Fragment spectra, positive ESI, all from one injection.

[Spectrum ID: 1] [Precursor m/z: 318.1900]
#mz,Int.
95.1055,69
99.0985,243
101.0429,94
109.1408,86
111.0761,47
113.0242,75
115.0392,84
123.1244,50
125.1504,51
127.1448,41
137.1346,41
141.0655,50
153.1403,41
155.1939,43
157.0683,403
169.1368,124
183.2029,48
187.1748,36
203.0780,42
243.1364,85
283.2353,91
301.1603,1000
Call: The ion is C15H28NO6+. A better scan would help confirm this. Retention 12.7 min.

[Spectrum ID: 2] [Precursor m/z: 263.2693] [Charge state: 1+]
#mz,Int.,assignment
95.0852,26,
104.9922,76,
109.1011,28,
123.0806,31,
132.1384,1000,C7H18NO+
137.0964,29,
146.1539,22,
175.1116,22,
203.1071,24,
217.1595,32,
245.1176,23,
245.1535,50,
245.1898,23,
245.2264,35,
Call: Ion formula probably C14H35N2O2+. Retention 12.8 min.

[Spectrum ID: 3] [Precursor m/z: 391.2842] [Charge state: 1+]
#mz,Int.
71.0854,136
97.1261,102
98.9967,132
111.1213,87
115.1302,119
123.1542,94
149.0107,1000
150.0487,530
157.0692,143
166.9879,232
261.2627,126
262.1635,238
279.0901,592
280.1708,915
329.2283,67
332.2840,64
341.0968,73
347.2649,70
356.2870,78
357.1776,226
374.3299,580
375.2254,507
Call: Ion formula probably C24H39O4+. Much of the strong signal is not assigned to this ion. Retention 12.8 min.

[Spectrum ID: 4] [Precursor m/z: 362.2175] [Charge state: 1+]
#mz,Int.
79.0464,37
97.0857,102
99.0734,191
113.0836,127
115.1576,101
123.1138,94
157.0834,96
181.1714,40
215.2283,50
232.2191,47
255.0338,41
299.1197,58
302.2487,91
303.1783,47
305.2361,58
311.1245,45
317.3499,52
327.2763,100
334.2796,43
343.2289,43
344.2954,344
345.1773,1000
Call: The ion is C17H32NO7+. A better scan would help confirm this. Retention 12.8 min.

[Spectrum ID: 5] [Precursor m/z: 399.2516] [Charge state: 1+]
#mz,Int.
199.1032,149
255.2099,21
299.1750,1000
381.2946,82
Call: The ion is C18H40O7P+. A better scan would help confirm this. Retention 13.0 min.

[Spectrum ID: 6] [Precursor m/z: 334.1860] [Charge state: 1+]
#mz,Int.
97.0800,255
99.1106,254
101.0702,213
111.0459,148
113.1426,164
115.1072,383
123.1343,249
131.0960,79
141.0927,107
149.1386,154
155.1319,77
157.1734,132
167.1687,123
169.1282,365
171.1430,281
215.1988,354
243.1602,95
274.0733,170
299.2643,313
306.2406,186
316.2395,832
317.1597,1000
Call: The ion is C15H28NO7+. A better scan would help confirm this. Retention 13.1 min.

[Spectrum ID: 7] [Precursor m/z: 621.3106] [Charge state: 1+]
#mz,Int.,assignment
117.0100,183,
147.0208,18,C5H8O3P+
147.1170,20,C11H15+
215.1433,12,C15H19O+
223.0522,20,C11H12O3P+
271.2059,24,C19H27O+
279.1148,24,C15H20O3P+
307.1095,21,C16H20O4P+
321.0287,44,C11H15O7P2+
335.1778,14,C19H28O3P+
359.1408,15,C20H24O4P+
363.1728,49,C20H28O4P+
377.0917,132,C15H23O7P2+
397.0607,15,C17H19O7P2+
433.1540,30,C19H31O7P2+
453.1235,45,C21H27O7P2+
479.1750,43,C24H33O6P2+
509.1858,168,C25H35O7P2+
535.2381,81,C28H41O6P2+
565.2484,164,C29H43O7P2+
591.3002,33,C32H49O6P2+
621.3106,1000,precursor
Call: C33H51O7P2+; most likely C33H50O7P2 as [M+H]+. No structure assigned. A better scan would help confirm this. Retention 13.1 min.
Ranked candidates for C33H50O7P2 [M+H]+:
  CC(C)(C)c1ccc(OP2OCC3(CO2)COP(=O)(Oc2ccc(C(C)(C)C)cc2C(C)(C)C)OC3)c(C(C)(C)C)c1: 29%
  CC(C)(C)c1ccc(OP2(=O)OCC3(CO2)COP(=O)(c2ccc(C(C)(C)C)cc2C(C)(C)C)OC3)c(C(C)(C)C)c1 (in silico): 3%
  other: 68%

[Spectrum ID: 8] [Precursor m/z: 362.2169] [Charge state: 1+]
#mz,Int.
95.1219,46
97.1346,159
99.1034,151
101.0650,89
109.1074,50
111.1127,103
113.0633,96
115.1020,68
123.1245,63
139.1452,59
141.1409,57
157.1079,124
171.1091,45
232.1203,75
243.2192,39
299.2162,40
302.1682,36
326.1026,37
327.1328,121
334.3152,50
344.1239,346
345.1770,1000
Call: The ion is C17H32NO7+. A better scan would help confirm this. Retention 13.2 min.

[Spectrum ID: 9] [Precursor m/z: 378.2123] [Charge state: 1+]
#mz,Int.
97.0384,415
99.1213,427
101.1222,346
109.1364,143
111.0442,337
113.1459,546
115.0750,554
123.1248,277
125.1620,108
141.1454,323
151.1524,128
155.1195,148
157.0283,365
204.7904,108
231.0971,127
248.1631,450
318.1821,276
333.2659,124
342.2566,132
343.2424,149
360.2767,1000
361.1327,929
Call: Ion formula probably C17H32NO8+. A better scan would help confirm this. Retention 13.2 min.

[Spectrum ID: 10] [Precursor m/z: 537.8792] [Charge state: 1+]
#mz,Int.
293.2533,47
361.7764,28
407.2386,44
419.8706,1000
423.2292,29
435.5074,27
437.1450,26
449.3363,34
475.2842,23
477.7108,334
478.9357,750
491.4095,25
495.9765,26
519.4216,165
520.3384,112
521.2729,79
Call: Likely inorganic or metal-containing ion. A better scan would help confirm this. Retention 13.3 min.

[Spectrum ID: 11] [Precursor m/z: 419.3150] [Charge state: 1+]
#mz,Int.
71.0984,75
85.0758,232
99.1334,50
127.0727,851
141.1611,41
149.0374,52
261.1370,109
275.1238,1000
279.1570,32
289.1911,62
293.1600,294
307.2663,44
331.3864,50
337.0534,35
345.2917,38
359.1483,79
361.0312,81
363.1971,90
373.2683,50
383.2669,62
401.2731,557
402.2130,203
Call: The ion is C26H43O4+. A better scan would help confirm this. Much of the strong signal is not assigned to this ion. Retention 13.3 min.

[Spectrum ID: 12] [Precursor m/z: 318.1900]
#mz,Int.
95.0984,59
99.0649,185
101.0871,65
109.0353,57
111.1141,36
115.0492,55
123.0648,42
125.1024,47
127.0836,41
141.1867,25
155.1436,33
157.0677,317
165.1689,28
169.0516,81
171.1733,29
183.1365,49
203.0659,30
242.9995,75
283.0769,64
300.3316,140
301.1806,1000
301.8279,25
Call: The ion is C15H28NO6+. A better scan would help confirm this. Much of the strong signal is not assigned to this ion. Retention 13.4 min.

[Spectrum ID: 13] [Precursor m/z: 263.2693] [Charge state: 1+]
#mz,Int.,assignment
104.9922,84,
121.1011,21,
123.0806,23,
123.1167,24,
132.1383,1000,C7H18NO+
137.0962,29,
203.1065,25,
217.1217,27,
217.1589,22,
245.1169,32,
245.1532,52,
245.2266,38,
Call: Ion formula probably C14H35N2O2+. Retention 13.4 min.

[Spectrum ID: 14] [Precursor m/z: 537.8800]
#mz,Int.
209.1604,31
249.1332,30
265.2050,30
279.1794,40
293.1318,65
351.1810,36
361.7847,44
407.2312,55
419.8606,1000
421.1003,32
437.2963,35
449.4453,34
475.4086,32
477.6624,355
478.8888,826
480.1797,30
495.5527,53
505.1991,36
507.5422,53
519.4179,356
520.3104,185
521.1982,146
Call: Likely inorganic or metal-containing ion. A better scan would help confirm this. Retention 13.6 min.

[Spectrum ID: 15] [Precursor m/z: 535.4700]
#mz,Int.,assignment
93.0696,19,C7H9+
95.0853,135,C7H11+
97.1010,71,C7H13+
107.0854,22,C8H11+
109.1011,144,C8H13+
111.1166,42,C8H15+
121.1012,108,C9H13+
123.1169,61,C9H15+
135.1170,88,C10H15+
137.1327,24,C10H17+
149.1327,36,C11H17+
191.1797,62,C14H23+
209.1902,153,C14H25O+
253.2531,71,C17H33O+
302.9092,19,
304.9038,13,
320.9193,20,
358.8437,12,
417.8578,79,
433.8516,25,
476.8706,191,
535.4722,1000,precursor
Call: Ion formula probably C34H63O4+. A better scan would help confirm this. Retention 13.7 min.

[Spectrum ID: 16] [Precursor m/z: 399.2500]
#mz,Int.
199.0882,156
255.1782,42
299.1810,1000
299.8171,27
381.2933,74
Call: The ion is C18H40O7P+. A better scan would help confirm this. Much of the strong signal is not assigned to this ion. Retention 14.0 min.

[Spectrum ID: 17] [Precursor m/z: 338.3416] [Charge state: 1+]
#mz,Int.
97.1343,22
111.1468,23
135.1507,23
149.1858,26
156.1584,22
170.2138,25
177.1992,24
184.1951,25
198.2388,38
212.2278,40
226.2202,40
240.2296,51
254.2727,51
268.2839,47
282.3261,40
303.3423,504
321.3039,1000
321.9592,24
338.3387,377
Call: Ion formula probably C22H44NO+. A better scan would help confirm this. Retention 14.0 min.

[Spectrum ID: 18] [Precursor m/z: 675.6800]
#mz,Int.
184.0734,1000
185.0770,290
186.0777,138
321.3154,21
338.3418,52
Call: Likely inorganic or metal-containing ion. A better scan would help confirm this. Retention 14.1 min.

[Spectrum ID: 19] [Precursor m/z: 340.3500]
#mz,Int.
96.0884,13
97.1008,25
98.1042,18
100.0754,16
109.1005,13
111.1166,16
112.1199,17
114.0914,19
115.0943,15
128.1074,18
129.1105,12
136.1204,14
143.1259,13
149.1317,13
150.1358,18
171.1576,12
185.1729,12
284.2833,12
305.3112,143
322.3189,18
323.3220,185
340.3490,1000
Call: Small ions: 128.1074 C7H14NO+, 114.0914 C6H12NO+, 111.1166 C8H15+, 109.1005 C8H13+, 100.0754 C5H10NO+, 97.1008 C7H13+. Retention 14.1 min.

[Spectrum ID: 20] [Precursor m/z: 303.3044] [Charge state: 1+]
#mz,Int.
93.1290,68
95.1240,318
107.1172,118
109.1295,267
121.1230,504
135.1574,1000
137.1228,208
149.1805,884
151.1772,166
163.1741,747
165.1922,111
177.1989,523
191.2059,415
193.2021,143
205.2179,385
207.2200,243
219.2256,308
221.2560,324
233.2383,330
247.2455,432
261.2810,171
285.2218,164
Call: The ion is C22H39+. A better scan would help confirm this. Retention 14.1 min.

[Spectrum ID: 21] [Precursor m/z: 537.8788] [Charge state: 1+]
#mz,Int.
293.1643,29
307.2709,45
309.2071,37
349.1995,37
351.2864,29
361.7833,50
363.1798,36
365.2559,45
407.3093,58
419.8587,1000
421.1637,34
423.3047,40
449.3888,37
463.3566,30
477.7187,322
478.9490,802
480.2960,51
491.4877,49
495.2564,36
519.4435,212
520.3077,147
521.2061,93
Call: Likely inorganic or metal-containing ion. A better scan would help confirm this. Retention 14.1 min.

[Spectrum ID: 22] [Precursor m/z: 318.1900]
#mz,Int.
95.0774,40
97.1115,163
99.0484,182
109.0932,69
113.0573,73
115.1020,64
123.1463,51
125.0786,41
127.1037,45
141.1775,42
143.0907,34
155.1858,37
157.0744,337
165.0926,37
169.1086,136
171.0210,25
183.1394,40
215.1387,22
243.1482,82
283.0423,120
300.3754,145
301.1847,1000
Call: The ion is C15H28NO6+. A better scan would help confirm this. Much of the strong signal is not assigned to this ion. Retention 14.2 min.

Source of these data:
Species: Homo sapiens
Mass spectrometer: LTQ Velos ETD
Sample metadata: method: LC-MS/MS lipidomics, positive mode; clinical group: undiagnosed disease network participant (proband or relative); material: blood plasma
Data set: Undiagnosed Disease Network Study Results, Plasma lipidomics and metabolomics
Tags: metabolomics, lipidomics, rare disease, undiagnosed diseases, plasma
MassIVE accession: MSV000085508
